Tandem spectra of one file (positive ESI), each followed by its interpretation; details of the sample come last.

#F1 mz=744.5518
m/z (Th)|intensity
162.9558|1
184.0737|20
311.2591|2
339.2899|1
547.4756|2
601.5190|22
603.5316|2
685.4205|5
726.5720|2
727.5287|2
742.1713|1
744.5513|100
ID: Ion formula probably C41H79NO8P+. (p = 0.77). Retention 361 s.
Assigned peaks: 184.0737 C5H15NO4P+; 311.2591 C19H35O3+; 601.5190 C39H69O4+; 603.5316 C39H71O4+; 727.5287 C41H76O8P+ (NH3 lost); 744.5513 C41H79NO8P+ precursor

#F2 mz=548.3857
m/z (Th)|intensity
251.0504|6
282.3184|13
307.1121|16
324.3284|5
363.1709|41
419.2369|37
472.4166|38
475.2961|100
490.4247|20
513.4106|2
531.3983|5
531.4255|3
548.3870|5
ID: Candidate ion formulas, none certain: C32H55NO4P+, score 0.26. Retention 342 s.

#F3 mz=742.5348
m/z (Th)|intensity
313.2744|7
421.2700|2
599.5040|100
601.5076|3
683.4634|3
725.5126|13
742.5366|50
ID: [M+NH4]+ of C41H73O8P; a weak lead is CCCCCC=CCC=CCC=CCC=CCCCC(=O)OC(COC(=O)CCCCCCCCCCCCCCC)COP(=O)(O)OCC or something close to it. (p = 0.52). Retention 351 s.
Assigned peaks: 313.2744 C19H37O3+; 599.5040 C39H67O4+; 725.5126 C41H74O8P+ (NH3 lost); 742.5366 C41H77NO8P+ precursor
Ranked candidates for C41H73O8P [M+NH4]+: CCCCCC=CCC=CCC=CCC=CCCCC(=O)OC(COC(=O)CCCCCCCCCCCCCCC)COP(=O)(O)OCC: 0.52; CCCCCC=CCC=CCC=CCC=CCCCC(=O)OCC(COP(=O)(O)OCC)OC(=O)CCCCCCCCCCCCCCC (in silico): 0.03; not listed: 0.45

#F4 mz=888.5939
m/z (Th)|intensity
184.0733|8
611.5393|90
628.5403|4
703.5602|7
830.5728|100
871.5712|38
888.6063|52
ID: Ion formula probably C47H87NO12P+. A better scan would help confirm this. (p = 0.80). Retention 344 s.
Assigned peaks: 184.0733 C5H15NO4P+; 611.5393 C41H71O3+; 628.5403 C37H75NO4P+; 871.5712 C47H84O12P+ (NH3 lost); 888.6063 C47H87NO12P+ precursor

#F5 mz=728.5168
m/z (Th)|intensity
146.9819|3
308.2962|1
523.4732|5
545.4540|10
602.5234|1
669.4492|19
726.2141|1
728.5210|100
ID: C38H76NNaO8P+; most likely C38H76NO8P as [M+Na]+. No structure assigned. (p = 0.75). Retention 360 s.
Assigned peaks: 146.9819 C2H5NaO4P+; 523.4732 C33H63O4+; 669.4492 C35H67NaO8P+ (C3H9N lost); 728.5210 C38H76NNaO8P+ precursor

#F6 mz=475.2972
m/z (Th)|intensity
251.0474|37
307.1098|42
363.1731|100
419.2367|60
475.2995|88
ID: Tentatively bis(2,4-ditert-butylphenyl) hydrogen phosphate, CC(C)(C)c1ccc(OP(=O)(O)Oc2ccc(C(C)(C)C)cc2C(C)(C)C)c(C(C)(C)C)c1 (C28H43O4P, [M+H]+). (p = 0.59). Retention 342 s.
Assigned peaks: 251.0474 C12H12O4P+; 307.1098 C16H20O4P+; 363.1731 C20H28O4P+; 419.2367 C24H36O4P+ (C4H8 lost); 475.2995 C28H44O4P+ precursor
Ranked candidates for C28H43O4P [M+H]+: bis(2,4-ditert-butylphenyl) hydrogen phosphate, CC(C)(C)c1ccc(OP(=O)(O)Oc2ccc(C(C)(C)C)cc2C(C)(C)C)c(C(C)(C)C)c1: 0.59; not listed: 0.41

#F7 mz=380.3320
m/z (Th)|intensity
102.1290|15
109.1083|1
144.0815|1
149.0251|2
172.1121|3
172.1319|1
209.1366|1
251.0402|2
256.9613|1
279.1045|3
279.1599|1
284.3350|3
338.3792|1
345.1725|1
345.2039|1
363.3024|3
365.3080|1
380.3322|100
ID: Fragments with one fitting formula: 172.1121 C12H14N+, 144.0815 C10H10N+. Retention 352 s.

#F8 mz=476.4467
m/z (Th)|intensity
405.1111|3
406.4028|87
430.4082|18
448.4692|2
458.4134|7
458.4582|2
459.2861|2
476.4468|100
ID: Ion formula probably C31H58NO2+. (p = 0.72). Retention 357 s.
Assigned peaks: 406.4028 C27H52NO+ (C4H6O lost); 476.4468 C31H58NO2+ precursor

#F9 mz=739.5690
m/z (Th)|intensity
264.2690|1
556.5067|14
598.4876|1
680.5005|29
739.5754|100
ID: C40H81N2NaO6P+; most likely C40H81N2O6P as [M+Na]+. No structure assigned. (p = 0.88). Retention 373 s.
Assigned peaks: 680.5005 C37H72NNaO6P+ (C3H9N lost); 739.5754 C40H81N2NaO6P+ precursor

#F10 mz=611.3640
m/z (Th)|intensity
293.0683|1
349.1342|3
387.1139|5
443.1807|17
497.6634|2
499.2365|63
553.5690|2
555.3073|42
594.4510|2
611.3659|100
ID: C28H52N4NaO9+; most likely C28H52N4O9 as [M+Na]+. No structure assigned. A better scan would help confirm this. (p = 0.78). Retention 358 s.
Assigned peaks: 387.1139 C12H20N4NaO9+; 499.2365 C20H36N4NaO9+; 611.3659 C28H52N4NaO9+ precursor
Ranked candidates for C28H52N4O9 [M+Na]+: CC(C)(C)OC(=O)CN1CCN(CC(=O)O)CC[N+]([O-])(CC(=O)OC(C)(C)C)CCN(CC(=O)OC(C)(C)C)CC1 (in silico): 0.13; not listed: 0.87

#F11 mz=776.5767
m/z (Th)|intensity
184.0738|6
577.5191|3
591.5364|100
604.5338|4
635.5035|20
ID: Ion formula probably C42H83NO9P+. A better scan would help confirm this. (p = 0.69). Retention 361 s.
Assigned peaks: 184.0738 C5H15NO4P+; 591.5364 C38H71O4+; 635.5035 C35H72O7P+

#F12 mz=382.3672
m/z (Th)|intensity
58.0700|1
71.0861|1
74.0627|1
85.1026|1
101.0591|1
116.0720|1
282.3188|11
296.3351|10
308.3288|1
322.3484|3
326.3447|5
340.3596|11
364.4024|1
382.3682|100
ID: Composition C24H48NO2+; not identified further. A better scan would help confirm this. Retention 362 s.

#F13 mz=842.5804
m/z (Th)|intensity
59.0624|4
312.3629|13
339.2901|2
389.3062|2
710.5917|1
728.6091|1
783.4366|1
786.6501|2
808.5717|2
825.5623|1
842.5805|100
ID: Ion formula probably C50H76N5O6+. Another ion of the same compound would help confirm this. (p = 0.72). Retention 341 s.
Assigned peaks: 312.3629 C21H46N+; 339.2901 C21H39O3+; 389.3062 C25H41O3+; 842.5805 C50H76N5O6+ precursor

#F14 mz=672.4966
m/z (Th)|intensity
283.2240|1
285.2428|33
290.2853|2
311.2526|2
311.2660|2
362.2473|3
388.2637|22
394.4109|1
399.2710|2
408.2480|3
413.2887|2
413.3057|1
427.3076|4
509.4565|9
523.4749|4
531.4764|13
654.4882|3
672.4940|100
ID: Tentatively the lipid PE O-32:3 (C37H70NO7P, [M+H]+). (p = 0.65). Retention 365 s.
Assigned peaks: 285.2428 C17H33O3+; 290.2853 C20H36N+; 509.4565 C32H61O4+; 531.4764 C35H63O3+; 654.4882 C37H69NO6P+ (H2O lost); 672.4940 C37H71NO7P+ precursor

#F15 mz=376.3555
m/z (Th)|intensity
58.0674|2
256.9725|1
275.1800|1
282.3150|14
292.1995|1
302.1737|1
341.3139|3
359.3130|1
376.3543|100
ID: Candidate ion formulas, none certain: C25H46NO+, score 0.29. Retention 337 s.

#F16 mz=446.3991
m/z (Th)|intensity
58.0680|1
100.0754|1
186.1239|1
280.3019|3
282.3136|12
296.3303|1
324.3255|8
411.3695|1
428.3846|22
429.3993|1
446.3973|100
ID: Ion formula probably C29H52NO2+. Another ion of the same compound would help confirm this. Retention 347 s.

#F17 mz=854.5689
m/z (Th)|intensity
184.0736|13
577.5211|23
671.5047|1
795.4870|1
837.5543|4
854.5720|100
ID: Ion formula probably C43H85NO13P+. (p = 0.59). Retention 343 s.
Assigned peaks: 184.0736 C5H15NO4P+; 577.5211 C37H69O4+; 854.5720 C43H85NO13P+ precursor

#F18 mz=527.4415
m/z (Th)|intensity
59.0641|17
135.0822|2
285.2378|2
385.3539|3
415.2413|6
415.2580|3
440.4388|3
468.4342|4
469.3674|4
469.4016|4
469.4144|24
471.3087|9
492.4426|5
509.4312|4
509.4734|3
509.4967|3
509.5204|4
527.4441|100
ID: Composition C30H59N2O5+; not identified further. Another ion of the same compound would help confirm this. Retention 339 s.

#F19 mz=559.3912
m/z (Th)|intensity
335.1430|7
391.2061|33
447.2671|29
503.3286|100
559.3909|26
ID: C34H56O4P+; most likely C34H55O4P as [M+H]+. No structure assigned. (p = 0.78). Retention 347 s.
Assigned peaks: 447.2671 C26H40O4P+; 503.3286 C30H48O4P+ (C4H8 lost); 559.3909 C34H56O4P+ precursor

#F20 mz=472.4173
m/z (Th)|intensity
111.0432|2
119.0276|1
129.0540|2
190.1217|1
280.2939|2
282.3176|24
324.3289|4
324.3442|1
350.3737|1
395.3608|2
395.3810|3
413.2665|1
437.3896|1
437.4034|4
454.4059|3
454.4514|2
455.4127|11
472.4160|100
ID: Ion formula probably C31H54NO2+. Another ion of the same compound would help confirm this. Retention 345 s.

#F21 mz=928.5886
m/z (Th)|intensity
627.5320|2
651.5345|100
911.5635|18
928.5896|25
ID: Tentatively the lipid PI 40:6 (C49H83O13P, [M+NH4]+). (p = 0.58). Retention 351 s.
Assigned peaks: 911.5635 C49H84O13P+ (NH3 lost); 928.5896 C49H87NO13P+ precursor

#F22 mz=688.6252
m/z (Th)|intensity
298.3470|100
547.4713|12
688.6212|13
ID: Ion formula probably C44H82NO4+. (p = 0.55). Retention 345 s.
Assigned peaks: 298.3470 C20H44N+; 547.4713 C35H63O4+; 688.6212 C44H82NO4+ precursor

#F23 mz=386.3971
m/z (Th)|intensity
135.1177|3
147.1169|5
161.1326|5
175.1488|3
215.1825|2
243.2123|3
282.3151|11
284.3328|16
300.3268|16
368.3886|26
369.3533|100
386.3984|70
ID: Composition C24H52NO2+; not identified further. Retention 360 s.

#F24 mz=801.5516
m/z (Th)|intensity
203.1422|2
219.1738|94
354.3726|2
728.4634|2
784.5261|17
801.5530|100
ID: Tentatively Irganox 3114, CC(C)(C)c1cc(Cn2c(=O)n(Cc3cc(C(C)(C)C)c(O)c(C(C)(C)C)c3)c(=O)n(Cc3cc(C(C)(C)C)c(O)c(C(C)(C)C)c3)c2=O)cc(C(C)(C)C)c1O (C48H69N3O6, [M+NH4]+). (p = 0.65). Retention 339 s.
Assigned peaks: 219.1738 C15H23O+; 784.5261 C48H70N3O6+ (NH3 lost); 801.5530 C48H73N4O6+ precursor
Ranked candidates for C48H69N3O6 [M+NH4]+: Irganox 3114, CC(C)(C)c1cc(Cn2c(=O)n(Cc3cc(C(C)(C)C)c(O)c(C(C)(C)C)c3)c(=O)n(Cc3cc(C(C)(C)C)c(O)c(C(C)(C)C)c3)c2=O)cc(C(C)(C)C)c1O: 0.65; not listed: 0.35

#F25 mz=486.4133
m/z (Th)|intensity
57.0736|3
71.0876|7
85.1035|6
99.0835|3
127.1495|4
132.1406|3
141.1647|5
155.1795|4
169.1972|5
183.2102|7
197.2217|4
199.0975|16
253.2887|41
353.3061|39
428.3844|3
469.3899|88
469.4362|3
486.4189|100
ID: Candidate ion formulas, none certain: C28H56NO5+, score 0.87. The first would be C28H52O5 as [M+NH4]+. Under C28H56NO5+: assigned ions: 469.3899 C28H53O5+, 353.3061 C22H41O3+, 253.2887 C18H37+, 199.0975 C10H15O4+, 183.2102 C13H27+, 155.1795 C11H23+, 141.1647 C10H21+. Retention 339 s.

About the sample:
Organism: Mus musculus
Sample metadata: material: dorsal root ganglia; strain: C57BL/6; time: 16 weeks of age; treatment: control diet
Dataset: Metabolomics Workbench ST000676 - GNPS - Effect of high fat diet and streptozotocin treatment on neuropathy
Accession: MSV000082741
